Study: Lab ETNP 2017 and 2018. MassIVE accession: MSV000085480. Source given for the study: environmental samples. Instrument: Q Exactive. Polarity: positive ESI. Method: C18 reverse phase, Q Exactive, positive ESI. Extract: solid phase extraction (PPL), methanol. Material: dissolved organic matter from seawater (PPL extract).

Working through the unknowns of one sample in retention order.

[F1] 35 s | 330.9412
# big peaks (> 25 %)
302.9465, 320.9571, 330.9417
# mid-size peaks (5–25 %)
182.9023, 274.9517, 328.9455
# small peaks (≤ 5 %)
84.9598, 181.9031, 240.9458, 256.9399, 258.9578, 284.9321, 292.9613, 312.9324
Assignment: Reads as inorganic or metal-containing ion.

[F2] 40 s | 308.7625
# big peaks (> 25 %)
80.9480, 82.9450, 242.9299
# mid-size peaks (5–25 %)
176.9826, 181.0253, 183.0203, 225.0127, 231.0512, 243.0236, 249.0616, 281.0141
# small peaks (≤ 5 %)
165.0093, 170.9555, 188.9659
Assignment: Reads as inorganic or metal-containing ion.

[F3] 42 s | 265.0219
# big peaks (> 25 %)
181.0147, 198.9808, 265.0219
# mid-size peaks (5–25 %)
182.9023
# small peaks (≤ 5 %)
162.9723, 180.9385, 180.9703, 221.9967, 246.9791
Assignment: Reads as inorganic or metal-containing ion.

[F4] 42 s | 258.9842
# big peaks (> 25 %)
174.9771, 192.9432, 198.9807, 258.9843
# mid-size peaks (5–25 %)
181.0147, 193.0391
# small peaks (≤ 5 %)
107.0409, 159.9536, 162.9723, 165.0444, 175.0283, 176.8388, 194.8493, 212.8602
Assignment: Reads as inorganic or metal-containing ion.

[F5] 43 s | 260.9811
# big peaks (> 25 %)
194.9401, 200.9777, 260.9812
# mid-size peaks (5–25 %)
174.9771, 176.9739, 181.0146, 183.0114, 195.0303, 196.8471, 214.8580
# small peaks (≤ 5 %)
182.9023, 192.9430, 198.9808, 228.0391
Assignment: Reads as inorganic or metal-containing ion.

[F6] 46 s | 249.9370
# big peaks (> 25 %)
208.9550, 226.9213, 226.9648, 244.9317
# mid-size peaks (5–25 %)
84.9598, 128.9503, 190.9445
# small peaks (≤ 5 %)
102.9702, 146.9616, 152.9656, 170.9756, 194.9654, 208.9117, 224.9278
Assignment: Reads as inorganic or metal-containing ion.

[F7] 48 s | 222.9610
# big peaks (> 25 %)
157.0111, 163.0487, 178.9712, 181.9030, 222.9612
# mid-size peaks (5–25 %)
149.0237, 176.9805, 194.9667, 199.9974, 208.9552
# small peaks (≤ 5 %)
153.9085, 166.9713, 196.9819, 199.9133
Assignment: Reads as inorganic or metal-containing ion. A better scan would help confirm this.

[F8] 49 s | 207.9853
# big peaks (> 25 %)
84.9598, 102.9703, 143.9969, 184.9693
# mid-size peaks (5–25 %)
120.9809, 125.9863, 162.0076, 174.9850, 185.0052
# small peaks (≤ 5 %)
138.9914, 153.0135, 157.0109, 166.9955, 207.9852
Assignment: Reads as inorganic or metal-containing ion.

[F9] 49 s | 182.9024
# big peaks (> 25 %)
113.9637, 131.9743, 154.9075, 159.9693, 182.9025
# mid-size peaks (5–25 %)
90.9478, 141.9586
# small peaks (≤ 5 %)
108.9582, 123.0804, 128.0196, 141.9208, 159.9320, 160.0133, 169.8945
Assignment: Reads as inorganic or metal-containing ion.

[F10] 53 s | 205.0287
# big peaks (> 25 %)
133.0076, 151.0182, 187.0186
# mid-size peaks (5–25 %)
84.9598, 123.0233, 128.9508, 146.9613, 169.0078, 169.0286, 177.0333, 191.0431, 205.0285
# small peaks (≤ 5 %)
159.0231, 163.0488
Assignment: Neutral losses: H2O to 187.0186, CO to 177.0333, 2 H2O to 169.0078.

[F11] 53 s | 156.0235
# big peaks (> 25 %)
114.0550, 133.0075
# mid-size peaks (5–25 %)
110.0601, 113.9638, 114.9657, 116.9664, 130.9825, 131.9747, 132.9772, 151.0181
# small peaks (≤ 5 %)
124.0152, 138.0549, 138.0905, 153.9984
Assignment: No annotation.

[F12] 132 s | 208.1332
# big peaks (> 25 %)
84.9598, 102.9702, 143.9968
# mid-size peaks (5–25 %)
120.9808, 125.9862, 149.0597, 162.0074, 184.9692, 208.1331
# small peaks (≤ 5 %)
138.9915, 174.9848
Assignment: Tentative composition C12H18NO2+. Some main peaks are unassigned, so the spectrum may be mixed.

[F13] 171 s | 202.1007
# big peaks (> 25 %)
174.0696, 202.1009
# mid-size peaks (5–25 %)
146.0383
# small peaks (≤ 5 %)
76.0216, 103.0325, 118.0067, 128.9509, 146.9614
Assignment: Ion C8H16N3OS+, likely [M+H]+ of C8H15N3OS; structure open.
Annotated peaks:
- 76.0216: C2H6NS+
- 146.0383: C4H8N3OS+
- 174.0696: C6H12N3OS+
- 202.1009: C8H16N3OS+ (precursor)
Chance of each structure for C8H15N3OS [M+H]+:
- CCN=c1sn(CC)c(=O)n1CC (in silico), p=0.07
- CCn1c(=O)n(CC)n(CC)c1=S (in silico), p=0.04
- not listed, p=0.89

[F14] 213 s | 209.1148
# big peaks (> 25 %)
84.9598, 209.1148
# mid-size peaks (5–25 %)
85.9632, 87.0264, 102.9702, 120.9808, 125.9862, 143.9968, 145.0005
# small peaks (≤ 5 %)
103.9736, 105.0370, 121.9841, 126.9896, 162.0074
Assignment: Tentative composition C10H18NaO3+. This spectrum alone may not be enough to confirm it.

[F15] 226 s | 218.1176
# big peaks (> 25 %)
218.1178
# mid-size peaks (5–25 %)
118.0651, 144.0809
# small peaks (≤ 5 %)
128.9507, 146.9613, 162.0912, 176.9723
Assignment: Ion C13H16NO2+, likely [M+H]+ of C13H15NO2; structure open.
Annotated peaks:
- 118.0651: C8H8N+
- 144.0809: C10H10N+
- 162.0912: C10H12NO+
- 218.1178: C13H16NO2+ (precursor)

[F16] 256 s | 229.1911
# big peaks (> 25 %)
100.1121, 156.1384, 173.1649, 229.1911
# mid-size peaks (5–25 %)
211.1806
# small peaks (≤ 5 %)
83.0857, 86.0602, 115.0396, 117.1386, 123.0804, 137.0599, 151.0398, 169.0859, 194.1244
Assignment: [M+H]+ of C12H24N2O2, probably N-[6-(propanoylamino)hexyl]propanamide, CCC(=O)NCCCCCCNC(=O)CC. Class: Carboxylic acids and derivatives.
Annotated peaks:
- 86.0602: C4H8NO+ (piece *CNC(=O)CC)
- 100.1121: C6H14N+
- 117.1386: C6H17N2+
- 156.1384: C9H18NO+ (piece *CCCCCCNC(=O)CC)
- 173.1649: C9H21N2O+ (piece *NCCCCCCNC(=O)CC)
- 211.1806: C12H23N2O+
- 229.1911: C12H25N2O2+ (precursor)
Chance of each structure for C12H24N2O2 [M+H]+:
- N-[6-(propanoylamino)hexyl]propanamide, CCC(=O)NCCCCCCNC(=O)CC, p=0.74
- not listed, p=0.26

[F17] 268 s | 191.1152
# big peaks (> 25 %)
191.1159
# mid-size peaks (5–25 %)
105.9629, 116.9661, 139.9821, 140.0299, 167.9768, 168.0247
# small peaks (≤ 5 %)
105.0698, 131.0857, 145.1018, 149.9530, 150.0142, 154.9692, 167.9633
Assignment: The ion is C9H16N2NaO+. Another ion of the same compound would help confirm this.

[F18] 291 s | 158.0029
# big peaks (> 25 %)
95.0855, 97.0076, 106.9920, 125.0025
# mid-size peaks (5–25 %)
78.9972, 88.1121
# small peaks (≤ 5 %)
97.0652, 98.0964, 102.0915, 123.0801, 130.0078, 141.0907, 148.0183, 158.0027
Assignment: Unassigned.

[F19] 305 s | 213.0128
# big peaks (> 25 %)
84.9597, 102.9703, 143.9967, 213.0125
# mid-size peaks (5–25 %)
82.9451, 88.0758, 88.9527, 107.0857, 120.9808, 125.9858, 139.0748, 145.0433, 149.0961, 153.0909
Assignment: Unassigned.

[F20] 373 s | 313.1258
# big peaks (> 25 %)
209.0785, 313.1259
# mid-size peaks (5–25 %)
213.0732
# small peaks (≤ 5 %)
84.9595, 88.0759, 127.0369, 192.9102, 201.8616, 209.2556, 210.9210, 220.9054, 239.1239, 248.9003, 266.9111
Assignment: Ion C13H22NaO7+, likely [M+Na]+ of C13H22O7; structure open. A better scan would help confirm this.
Annotated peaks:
- 127.0369: C4H8NaO3+
- 209.0785: C9H14NaO4+
- 213.0732: C8H14NaO5+
- 313.1259: C13H22NaO7+ (precursor)
Chance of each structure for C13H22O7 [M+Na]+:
- COC(=O)CC(C)OC(=O)CC(C)OC(=O)CC(C)O, p=0.10
- not listed, p=0.90

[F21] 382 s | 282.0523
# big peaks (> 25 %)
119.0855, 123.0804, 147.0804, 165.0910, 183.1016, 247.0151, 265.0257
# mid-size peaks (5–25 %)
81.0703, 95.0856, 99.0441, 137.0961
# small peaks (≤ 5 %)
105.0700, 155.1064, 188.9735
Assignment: Neutral losses: NH3 to 265.0257, H2O + NH3 to 247.0151. Formula candidates: C12H13NO5P+ (score 0.77, explains 86%). If C12H13NO5P+: peaks explained: 265.0257 C12H10O5P+, 247.0151 C12H8O4P+, 165.0910 C10H13O2+, 147.0804 C10H11O+, 137.0961 C9H13O+, 123.0804 C8H11O+, 119.0855 C9H11+, 105.0700 C8H9+, 99.0441 C5H7O2+, 81.0703 C6H9+.

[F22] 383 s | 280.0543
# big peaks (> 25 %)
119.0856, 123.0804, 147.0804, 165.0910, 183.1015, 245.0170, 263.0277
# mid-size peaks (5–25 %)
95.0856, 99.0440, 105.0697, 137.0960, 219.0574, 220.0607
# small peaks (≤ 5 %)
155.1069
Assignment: Ion C10H19BrNO3+, likely [M+NH4]+ of C10H15BrO3; structure open.
Annotated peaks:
- 95.0856: C7H11+
- 99.0440: C5H7O2+
- 105.0697: C8H9+
- 119.0856: C9H11+
- 123.0804: C8H11O+
- 137.0960: C9H13O+
- 147.0804: C10H11O+
- 155.1069: C9H15O2+
- 245.0170: C10H14BrO2+
- 263.0277: C10H16BrO3+

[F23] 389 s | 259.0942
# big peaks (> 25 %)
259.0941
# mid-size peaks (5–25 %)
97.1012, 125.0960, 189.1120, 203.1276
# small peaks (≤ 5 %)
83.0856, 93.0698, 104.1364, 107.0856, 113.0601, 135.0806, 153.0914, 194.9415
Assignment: By mass alone: 153.0914 C9H13O2+, 135.0806 C9H11O+, 125.0960 C8H13O+, 113.0601 C6H9O2+, 107.0856 C8H11+, 97.1012 C7H13+, 93.0698 C7H9+, 83.0856 C6H11+. Formula candidates: C10H20KO5+ (score 0.20, explains 90%).

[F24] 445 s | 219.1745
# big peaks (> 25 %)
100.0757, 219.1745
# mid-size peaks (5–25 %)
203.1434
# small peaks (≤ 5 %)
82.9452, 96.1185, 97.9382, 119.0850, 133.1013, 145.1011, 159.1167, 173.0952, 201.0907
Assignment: Tentative composition C15H23O+.

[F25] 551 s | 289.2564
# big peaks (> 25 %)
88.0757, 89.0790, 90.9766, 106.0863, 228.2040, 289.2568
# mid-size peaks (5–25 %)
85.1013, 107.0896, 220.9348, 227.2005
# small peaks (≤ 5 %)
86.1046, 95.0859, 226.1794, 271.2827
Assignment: By mass alone: 88.0757 C4H10NO+, 85.1013 C6H13+.

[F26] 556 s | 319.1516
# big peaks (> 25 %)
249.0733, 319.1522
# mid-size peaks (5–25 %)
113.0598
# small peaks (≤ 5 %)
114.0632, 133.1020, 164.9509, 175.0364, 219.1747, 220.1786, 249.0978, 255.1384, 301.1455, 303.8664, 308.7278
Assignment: Tentative composition C16H24NaO5+.
Annotated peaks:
- 113.0598: C6H9O2+
- 175.0364: C8H8NaO3+
- 249.0733: C11H14NaO5+
- 319.1522: C16H24NaO5+ (precursor)

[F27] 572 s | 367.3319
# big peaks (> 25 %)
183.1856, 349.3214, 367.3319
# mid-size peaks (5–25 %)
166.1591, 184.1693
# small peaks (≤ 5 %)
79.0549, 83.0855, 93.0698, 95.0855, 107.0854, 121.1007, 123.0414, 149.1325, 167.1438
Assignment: [M+H]+ of C22H42N2O2, probably 1,13-diazacyclotetracosane-2,14-dione, O=C1CCCCCCCCCCNC(=O)CCCCCCCCCCN1. Class: Lactams.
Annotated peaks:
- 149.1325: C11H17+
- 166.1591: C11H20N+
- 183.1856: C11H23N2+
- 184.1693: C11H22NO+
- 349.3214: C22H41N2O+
- 367.3319: C22H43N2O2+ (precursor)
Chance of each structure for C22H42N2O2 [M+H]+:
- 1,13-diazacyclotetracosane-2,14-dione, O=C1CCCCCCCCCCNC(=O)CCCCCCCCCCN1, p=0.77
- not listed, p=0.23

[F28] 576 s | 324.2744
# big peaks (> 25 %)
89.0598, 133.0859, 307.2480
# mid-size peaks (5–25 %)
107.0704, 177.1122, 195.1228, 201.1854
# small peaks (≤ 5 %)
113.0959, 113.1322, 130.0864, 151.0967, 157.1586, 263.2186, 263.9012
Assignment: [M+NH4]+ of C16H34O5, probably CCCCCCCCOCCOCCOCCOCCO. Class: Organooxygen compounds.
Annotated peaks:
- 89.0598: C4H9O2+ (piece *CCOCCO)
- 107.0704: C4H11O3+ (piece *OCCOCCO)
- 133.0859: C6H13O3+ (piece *CCOCCOCCO)
- 151.0967: C6H15O4+ (piece *OCCOCCOCCO)
- 177.1122: C8H17O4+ (piece *CCOCCOCCOCCO)
- 195.1228: C8H19O5+ (piece *OCCOCCOCCOCCO)
- 307.2480: C16H35O5+
Chance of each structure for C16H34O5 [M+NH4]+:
- CCCCCCCCOCCOCCOCCOCCO, p=0.71
- not listed, p=0.29

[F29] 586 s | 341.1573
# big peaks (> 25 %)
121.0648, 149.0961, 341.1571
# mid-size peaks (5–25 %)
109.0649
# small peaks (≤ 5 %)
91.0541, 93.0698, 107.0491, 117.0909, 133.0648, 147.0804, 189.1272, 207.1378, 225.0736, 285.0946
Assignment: Tentative composition C15H26NaO7+. Another ion of the same compound would help confirm this.
Annotated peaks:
- 109.0649: C7H9O+
- 121.0648: C8H9O+
- 149.0961: C10H13O+
- 207.1378: C13H19O2+
- 341.1571: C15H26NaO7+ (precursor)
